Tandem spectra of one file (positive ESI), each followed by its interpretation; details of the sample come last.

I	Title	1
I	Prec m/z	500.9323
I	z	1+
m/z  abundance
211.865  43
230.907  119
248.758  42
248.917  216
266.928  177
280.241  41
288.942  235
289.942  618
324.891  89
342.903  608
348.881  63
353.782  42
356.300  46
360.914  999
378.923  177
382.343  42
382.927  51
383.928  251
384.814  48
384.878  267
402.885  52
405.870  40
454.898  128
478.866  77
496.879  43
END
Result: Likely inorganic or metal-containing ion. (p = 0.80). Retention time: 5.2 min.

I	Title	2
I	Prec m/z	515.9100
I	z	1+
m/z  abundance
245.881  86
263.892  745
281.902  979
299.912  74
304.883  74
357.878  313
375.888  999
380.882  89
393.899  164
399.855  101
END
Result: Likely inorganic or metal-containing ion. (p = 0.80). Retention time: 5.2 min.

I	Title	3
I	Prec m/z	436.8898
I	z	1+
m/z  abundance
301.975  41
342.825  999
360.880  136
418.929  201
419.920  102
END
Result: Likely inorganic or metal-containing ion. (p = 0.65). Retention time: 5.2 min.

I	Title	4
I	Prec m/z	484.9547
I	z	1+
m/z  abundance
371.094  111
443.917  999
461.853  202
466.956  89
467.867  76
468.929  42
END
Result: Likely inorganic or metal-containing ion. (p = 0.65). Retention time: 5.2 min.

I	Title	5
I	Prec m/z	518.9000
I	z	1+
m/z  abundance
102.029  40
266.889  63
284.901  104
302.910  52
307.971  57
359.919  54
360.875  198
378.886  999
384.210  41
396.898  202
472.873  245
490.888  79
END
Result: Likely inorganic or metal-containing ion. (p = 0.80). Retention time: 5.2 min.

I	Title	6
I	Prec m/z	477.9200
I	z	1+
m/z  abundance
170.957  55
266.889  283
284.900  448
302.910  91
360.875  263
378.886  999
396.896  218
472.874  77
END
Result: Likely inorganic or metal-containing ion. (p = 0.80). Retention time: 5.2 min.

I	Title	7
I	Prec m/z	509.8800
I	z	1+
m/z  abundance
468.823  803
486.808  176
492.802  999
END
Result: Likely inorganic or metal-containing ion. This scan alone may not settle the call. (p = 0.78). Retention time: 5.3 min.

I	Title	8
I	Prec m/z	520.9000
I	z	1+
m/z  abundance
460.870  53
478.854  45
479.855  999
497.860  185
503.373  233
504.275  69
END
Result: Likely inorganic or metal-containing ion. (p = 0.65). Retention time: 5.3 min.

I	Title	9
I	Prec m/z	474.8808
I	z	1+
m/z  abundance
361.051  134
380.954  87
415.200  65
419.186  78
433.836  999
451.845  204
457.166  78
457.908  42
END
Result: Likely inorganic or metal-containing ion. This scan alone may not settle the call. (p = 0.78). Retention time: 5.3 min.

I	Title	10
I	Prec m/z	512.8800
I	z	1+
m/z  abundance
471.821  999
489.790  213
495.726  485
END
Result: Likely inorganic or metal-containing ion. (p = 0.65). Retention time: 5.3 min.

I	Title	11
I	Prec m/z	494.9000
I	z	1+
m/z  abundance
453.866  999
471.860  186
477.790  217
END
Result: Likely inorganic or metal-containing ion. (p = 0.80). Retention time: 5.4 min.

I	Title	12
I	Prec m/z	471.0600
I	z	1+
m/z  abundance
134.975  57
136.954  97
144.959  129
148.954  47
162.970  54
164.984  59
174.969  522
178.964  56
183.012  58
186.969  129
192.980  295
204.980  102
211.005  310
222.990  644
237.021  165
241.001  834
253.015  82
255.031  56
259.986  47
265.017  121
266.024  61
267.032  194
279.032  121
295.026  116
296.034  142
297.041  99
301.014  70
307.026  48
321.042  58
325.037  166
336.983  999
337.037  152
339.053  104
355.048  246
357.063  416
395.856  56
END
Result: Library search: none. Tentative formulas, best first: C19H19O12S+ 0.28. Retention time: 5.4 min.

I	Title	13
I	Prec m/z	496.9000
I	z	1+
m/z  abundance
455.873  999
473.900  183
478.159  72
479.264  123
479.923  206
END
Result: Likely inorganic or metal-containing ion. (p = 0.65). Retention time: 5.4 min.

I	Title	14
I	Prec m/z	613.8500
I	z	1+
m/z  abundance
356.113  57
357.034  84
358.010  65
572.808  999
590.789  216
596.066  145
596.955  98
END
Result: Likely inorganic or metal-containing ion. This scan alone may not settle the call. (p = 0.77). Retention time: 5.5 min.

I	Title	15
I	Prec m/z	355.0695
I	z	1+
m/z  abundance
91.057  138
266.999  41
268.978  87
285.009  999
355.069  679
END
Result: Likely siloxane background ion. (p = 0.95). Retention time: 5.5 min.

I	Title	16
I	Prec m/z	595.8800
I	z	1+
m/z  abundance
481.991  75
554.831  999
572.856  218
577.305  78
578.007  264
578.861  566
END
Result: Likely inorganic or metal-containing ion. (p = 0.80). Retention time: 5.7 min.

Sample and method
Source: Homo sapiens
Mass spectrometer: LTQ Orbitrap Velos
Preparation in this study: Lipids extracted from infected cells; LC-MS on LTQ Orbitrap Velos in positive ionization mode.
Time: 12 h post-infection
Method: lipidomics, positive ionization, LTQ Orbitrap Velos
Dose: MOI 5
Strain: 2B4
Treatment: icSARS-CoV delta ORF6 mutant infection
Material: cells
Study: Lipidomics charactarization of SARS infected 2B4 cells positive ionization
Tags: proteomics
